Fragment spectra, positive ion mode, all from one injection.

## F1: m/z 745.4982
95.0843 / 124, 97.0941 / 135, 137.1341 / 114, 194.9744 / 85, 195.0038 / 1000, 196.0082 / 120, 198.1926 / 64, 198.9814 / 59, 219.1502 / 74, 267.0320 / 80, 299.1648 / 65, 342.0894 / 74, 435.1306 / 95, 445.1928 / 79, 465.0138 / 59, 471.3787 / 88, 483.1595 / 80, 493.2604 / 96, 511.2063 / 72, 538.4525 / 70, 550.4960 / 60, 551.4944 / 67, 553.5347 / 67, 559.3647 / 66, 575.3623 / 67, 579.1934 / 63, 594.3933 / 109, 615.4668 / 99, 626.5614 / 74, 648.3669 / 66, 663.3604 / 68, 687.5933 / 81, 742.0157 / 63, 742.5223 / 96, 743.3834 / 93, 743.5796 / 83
Ion formula probably C38H75NaO10P+. Eluted at 10.7 min.
Peak assignments: 95.0843 C7H11+; 299.1648 C19H23O3+; 445.1928 C19H35NaO8P+; 553.5347 C37H70NaO+; 575.3623 C28H57NaO8P+; 615.4668 C33H69NaO6P+

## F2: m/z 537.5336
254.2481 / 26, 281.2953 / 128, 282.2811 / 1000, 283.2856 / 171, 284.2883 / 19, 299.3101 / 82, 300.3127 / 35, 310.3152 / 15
Ion formula C34H69N2O2+; adduct and structure open. A better scan would help confirm this. Eluted at 10.4 min.

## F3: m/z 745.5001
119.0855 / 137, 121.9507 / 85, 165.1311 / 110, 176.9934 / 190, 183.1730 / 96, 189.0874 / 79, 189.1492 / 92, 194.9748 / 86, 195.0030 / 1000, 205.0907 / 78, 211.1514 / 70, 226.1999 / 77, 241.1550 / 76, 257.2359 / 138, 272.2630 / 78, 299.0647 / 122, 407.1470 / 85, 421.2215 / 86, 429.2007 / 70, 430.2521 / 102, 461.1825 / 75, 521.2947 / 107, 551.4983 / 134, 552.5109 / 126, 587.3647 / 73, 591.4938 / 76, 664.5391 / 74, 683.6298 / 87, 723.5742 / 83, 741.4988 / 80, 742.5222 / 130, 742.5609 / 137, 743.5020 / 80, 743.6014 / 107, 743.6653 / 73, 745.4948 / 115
Ion formula probably C38H75NaO10P+. Eluted at 10.5 min.
Peak assignments: 119.0855 C9H11+; 183.1730 C12H23O+; 189.1492 C10H21O3+; 195.0030 C3H9NaO6P+; 421.2215 C16H38O10P+; 429.2007 C19H35NaO7P+; 587.3647 C29H57NaO8P+; 745.4948 C38H75NaO10P+ precursor

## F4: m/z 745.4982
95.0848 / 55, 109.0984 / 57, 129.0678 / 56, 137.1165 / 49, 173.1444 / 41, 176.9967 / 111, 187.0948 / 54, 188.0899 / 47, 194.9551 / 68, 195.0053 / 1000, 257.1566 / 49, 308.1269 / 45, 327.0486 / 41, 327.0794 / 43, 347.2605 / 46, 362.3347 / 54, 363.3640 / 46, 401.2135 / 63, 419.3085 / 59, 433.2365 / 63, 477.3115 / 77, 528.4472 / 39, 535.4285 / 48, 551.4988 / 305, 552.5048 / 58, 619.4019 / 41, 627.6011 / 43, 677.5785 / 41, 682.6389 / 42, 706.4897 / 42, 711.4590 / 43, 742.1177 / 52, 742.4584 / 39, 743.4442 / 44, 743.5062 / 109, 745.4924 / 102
C38H75NaO10P+; most likely C38H75O10P as [M+Na]+. No structure assigned. Class: Glycerophospholipids. Eluted at 10.9 min.
Peak assignments: 95.0848 C7H11+; 363.3640 C25H47O+; 535.4285 C31H60NaO5+; 745.4924 C38H75NaO10P+ precursor

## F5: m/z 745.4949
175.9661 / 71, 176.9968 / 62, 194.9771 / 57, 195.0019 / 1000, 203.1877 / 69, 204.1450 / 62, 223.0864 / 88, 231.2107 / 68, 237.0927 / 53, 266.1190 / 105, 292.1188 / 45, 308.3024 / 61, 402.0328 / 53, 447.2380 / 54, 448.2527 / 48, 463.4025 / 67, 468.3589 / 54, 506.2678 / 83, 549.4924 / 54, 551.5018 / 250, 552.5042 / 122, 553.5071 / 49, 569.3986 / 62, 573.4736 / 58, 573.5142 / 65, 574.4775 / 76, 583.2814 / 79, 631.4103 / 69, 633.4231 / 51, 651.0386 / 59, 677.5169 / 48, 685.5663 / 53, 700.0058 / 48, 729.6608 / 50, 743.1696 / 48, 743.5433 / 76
C38H75NaO10P+; most likely C38H75O10P as [M+Na]+. No structure assigned. Class: Glycerophospholipids. Eluted at 10.8 min.
Peak assignments: 195.0019 C3H9NaO6P+; 231.2107 C17H27+; 447.2380 C18H40O10P+

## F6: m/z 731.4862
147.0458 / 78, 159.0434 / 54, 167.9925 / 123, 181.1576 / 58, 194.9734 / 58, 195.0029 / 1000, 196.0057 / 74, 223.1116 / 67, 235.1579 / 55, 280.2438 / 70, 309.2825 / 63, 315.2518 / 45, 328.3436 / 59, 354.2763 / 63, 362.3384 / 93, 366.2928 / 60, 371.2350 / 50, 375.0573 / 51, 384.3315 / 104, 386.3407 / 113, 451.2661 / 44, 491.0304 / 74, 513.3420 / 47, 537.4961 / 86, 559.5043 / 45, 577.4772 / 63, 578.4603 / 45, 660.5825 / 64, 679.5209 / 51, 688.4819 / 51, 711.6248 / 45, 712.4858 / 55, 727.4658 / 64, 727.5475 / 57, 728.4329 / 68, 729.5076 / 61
Ion formula probably C37H73NaO10P+. Eluted at 10.7 min.
Peak assignments: 159.0434 C10H7O2+; 181.1576 C12H21O+; 195.0029 C3H9NaO6P+; 223.1116 C16H15O+; 315.2518 C18H35O4+; 559.5043 C35H68NaO3+

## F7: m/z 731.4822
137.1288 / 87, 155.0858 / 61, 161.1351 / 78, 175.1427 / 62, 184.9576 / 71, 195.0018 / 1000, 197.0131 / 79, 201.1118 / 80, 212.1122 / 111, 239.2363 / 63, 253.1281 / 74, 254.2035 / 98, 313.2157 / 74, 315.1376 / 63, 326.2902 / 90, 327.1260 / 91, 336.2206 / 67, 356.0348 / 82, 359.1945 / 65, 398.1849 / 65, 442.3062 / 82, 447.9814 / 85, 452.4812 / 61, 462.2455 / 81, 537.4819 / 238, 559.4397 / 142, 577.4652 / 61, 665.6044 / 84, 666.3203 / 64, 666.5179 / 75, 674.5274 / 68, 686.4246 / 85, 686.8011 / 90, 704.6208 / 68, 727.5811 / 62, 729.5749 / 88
Ion formula probably C37H73NaO10P+. Eluted at 10.6 min.
Peak assignments: 155.0858 C12H11+; 195.0018 C3H9NaO6P+; 201.1118 C10H17O4+; 239.2363 C16H31O+; 253.1281 C10H21O7+

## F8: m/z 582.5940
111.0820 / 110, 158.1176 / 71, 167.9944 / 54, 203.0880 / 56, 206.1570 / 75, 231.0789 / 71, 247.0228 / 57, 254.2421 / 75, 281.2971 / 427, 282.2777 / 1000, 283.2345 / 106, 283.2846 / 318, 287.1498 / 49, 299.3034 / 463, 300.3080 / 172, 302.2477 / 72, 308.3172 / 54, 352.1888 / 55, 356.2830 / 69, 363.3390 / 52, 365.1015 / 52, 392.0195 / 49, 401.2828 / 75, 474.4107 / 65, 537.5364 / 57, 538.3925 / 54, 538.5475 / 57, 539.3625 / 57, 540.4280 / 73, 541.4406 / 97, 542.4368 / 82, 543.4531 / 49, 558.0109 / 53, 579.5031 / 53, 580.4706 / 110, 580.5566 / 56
[M+NH4]+ of C36H72N2O2; a weak lead is N-[2-(hexadecanoylamino)ethyl]octadecanamide, CCCCCCCCCCCCCCCCCC(=O)NCCNC(=O)CCCCCCCCCCCCCCC or something close to it. A better scan would help confirm this. Eluted at 10.5 min.
Chance of each structure for C36H72N2O2 [M+NH4]+: N-[2-(hexadecanoylamino)ethyl]octadecanamide, CCCCCCCCCCCCCCCCCC(=O)NCCNC(=O)CCCCCCCCCCCCCCC (52%); not listed (48%)
Peak assignments: 158.1176 C8H16NO2+; 282.2777 C18H36NO+; 299.3034 C18H39N2O+; 537.5364 C34H69N2O2+ (C2H7N lost)

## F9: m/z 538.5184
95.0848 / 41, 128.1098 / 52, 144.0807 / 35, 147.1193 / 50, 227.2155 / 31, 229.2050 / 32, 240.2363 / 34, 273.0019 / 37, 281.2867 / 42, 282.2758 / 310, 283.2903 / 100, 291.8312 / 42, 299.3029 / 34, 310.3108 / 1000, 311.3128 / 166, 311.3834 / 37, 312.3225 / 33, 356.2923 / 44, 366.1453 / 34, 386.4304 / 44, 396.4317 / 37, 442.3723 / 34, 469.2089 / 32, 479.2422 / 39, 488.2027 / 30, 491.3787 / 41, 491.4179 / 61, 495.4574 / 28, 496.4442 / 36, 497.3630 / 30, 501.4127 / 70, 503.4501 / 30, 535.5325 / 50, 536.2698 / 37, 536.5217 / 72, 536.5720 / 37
A weak lead: Cer 34:1;O2, C34H67NO3, [M+H]+. Eluted at 10.8 min.
Peak assignments: 95.0848 C7H11+; 310.3108 C20H40NO+

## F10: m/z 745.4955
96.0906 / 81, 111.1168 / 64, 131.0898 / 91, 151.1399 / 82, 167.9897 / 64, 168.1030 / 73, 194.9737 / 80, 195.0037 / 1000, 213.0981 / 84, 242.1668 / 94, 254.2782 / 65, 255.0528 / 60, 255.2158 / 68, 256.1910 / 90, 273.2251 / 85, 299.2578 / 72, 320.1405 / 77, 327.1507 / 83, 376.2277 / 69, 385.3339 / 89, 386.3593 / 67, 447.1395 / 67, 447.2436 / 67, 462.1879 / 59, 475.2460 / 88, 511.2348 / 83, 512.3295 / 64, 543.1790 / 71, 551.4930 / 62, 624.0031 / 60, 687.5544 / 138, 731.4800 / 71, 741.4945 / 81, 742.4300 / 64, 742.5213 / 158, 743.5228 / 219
Ion formula probably C38H75NaO10P+. Eluted at 10.5 min.
Peak assignments: 111.1168 C8H15+; 213.0981 C7H17O7+; 299.2578 C18H35O3+; 447.2436 C20H41NaO7P+; 475.2460 C21H41NaO8P+; 731.4800 C37H73NaO10P+ (CH2 lost)

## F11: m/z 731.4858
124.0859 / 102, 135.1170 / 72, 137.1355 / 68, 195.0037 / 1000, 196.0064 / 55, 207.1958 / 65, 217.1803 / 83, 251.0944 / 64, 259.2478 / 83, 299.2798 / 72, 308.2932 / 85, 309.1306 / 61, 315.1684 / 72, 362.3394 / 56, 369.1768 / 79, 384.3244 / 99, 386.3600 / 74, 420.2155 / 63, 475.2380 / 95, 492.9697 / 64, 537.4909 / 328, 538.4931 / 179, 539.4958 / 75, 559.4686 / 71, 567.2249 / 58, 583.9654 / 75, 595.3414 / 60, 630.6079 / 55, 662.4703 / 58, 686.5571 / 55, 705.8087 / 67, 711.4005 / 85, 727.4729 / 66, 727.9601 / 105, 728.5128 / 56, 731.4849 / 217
Ion formula probably C37H73NaO10P+. Eluted at 10.7 min.
Peak assignments: 135.1170 C10H15+; 217.1803 C12H25O3+; 315.1684 C14H29NaO4P+; 475.2380 C21H41NaO8P+; 537.4909 C34H65O4+; 731.4849 C37H73NaO10P+ precursor

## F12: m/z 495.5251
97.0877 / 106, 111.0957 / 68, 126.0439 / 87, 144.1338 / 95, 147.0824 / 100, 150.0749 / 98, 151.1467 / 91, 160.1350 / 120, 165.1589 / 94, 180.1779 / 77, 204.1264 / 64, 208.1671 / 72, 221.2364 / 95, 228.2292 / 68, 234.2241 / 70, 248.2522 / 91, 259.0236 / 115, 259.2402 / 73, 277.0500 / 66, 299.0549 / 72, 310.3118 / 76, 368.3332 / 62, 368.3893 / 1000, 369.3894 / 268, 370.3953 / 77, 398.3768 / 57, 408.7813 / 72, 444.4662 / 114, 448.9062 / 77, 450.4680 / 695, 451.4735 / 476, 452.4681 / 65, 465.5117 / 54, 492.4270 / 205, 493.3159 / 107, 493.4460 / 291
Mass differences fit C2H7N to 450.4680. Tentative formulas, best first: C32H67N2O+, score 0.15. Eluted at 10.6 min.

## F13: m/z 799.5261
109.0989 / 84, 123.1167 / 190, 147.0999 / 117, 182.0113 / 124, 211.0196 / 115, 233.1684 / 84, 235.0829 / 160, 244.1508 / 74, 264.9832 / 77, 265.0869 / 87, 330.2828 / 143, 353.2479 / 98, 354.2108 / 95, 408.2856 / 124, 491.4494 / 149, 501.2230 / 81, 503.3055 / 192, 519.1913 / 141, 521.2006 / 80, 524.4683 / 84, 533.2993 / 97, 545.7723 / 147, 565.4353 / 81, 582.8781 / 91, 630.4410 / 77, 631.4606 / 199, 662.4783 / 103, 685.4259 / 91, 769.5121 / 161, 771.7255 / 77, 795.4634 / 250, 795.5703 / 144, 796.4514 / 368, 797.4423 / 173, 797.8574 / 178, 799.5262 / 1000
Mass differences fit CH2O to 769.5121. By mass alone: 123.1167 C9H15+. Eluted at 10.5 min.

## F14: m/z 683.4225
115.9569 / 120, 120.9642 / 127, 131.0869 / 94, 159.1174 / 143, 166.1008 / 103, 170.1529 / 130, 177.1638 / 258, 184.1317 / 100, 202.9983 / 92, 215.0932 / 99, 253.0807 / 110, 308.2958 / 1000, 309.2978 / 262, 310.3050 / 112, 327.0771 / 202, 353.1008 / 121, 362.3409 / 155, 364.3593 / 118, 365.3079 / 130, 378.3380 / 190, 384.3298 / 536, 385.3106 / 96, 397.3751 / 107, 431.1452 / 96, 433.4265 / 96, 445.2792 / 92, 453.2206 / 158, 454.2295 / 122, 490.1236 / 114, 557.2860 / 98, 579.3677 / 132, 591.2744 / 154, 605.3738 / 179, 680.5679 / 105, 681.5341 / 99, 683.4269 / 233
Mass differences fit C6H6 to 605.3738. By mass alone: 159.1174 C12H15+. Eluted at 10.3 min.

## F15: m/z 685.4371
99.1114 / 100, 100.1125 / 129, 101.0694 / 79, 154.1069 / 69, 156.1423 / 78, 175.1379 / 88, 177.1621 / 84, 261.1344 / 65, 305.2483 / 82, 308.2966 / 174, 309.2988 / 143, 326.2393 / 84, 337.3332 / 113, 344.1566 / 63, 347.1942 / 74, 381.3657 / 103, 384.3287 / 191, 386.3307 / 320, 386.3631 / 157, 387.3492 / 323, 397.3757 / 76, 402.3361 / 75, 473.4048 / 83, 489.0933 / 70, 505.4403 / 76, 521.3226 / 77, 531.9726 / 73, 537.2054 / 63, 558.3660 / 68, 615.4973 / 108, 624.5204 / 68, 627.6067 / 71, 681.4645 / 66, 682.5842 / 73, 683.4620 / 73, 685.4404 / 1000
By mass alone: 101.0694 C4H9N2O+, 100.1125 C6H14N+. Eluted at 10.6 min.

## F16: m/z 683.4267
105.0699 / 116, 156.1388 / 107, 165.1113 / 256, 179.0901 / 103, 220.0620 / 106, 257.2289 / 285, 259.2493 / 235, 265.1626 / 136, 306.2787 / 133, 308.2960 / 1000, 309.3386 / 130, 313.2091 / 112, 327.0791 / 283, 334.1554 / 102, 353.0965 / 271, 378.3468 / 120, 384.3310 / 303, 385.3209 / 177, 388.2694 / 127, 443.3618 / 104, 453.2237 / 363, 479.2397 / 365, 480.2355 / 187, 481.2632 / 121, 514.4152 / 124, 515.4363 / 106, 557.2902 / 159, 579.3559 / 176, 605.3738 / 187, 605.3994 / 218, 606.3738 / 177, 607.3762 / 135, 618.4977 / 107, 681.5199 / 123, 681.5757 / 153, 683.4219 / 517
By mass alone: 156.1388 C9H18NO+, 105.0699 C8H9+. Eluted at 10.3 min.

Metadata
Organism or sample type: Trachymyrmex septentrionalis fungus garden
Instrument: maXis
Material: fungus garden
Method: C18 UHPLC, maXis Q-TOF ESI
Extract: DCM:MeOH 2:1
Study: 20180213 NSF FGA metadata MassIVE
Tags: Fungus-growing Ants, Trachymyrmex septentrionalis
